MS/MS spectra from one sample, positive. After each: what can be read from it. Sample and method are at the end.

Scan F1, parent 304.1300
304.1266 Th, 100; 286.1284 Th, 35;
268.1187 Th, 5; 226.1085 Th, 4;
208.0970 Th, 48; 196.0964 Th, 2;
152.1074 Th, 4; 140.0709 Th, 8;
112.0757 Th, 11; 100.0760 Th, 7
Fragments with one fitting formula: 152.1074 C9H14NO+, 140.0709 C7H10NO2+, 112.0757 C6H10NO+, 100.0760 C5H10NO+. No confident formula. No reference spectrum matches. RT = 5.2 min

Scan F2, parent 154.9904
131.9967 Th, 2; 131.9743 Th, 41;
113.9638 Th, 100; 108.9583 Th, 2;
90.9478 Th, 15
Reads as inorganic or metal-containing ion. RT = 5.2 min

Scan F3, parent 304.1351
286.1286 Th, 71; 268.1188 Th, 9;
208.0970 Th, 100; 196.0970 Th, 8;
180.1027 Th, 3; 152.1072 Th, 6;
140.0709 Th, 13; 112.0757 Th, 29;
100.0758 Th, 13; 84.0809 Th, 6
Fragments with one fitting formula: 152.1072 C9H14NO+, 140.0709 C7H10NO2+, 112.0757 C6H10NO+, 100.0758 C5H10NO+, 84.0809 C5H10N+. No confident formula. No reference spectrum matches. RT = 5.2 min

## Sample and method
Source: Fusarium culmorum
MS platform: Q-Exactive
Study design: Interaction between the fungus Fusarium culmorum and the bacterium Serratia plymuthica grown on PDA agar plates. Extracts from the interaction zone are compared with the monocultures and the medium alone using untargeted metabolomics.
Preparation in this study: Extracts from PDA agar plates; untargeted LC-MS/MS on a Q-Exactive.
Sample metadata: medium: PDA agar; treatment: monoculture
Dataset: Fusarium - Serratia Interaction
Keywords: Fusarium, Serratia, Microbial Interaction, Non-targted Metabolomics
